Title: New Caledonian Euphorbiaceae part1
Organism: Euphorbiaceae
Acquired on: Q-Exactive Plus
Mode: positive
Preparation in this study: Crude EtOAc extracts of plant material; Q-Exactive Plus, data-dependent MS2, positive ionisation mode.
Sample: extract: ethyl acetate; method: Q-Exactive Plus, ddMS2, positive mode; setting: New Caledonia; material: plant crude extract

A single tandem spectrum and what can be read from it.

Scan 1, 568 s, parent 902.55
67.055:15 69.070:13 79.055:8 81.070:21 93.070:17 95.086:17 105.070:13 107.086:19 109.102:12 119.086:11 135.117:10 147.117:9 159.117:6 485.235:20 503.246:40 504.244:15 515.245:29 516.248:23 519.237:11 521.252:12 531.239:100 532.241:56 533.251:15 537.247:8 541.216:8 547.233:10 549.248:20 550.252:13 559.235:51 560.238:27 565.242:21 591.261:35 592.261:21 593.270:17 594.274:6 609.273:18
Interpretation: Tentative composition C55H73N4O7+. What was isolated is the M+1 isotope of that ion. (p = 0.66)
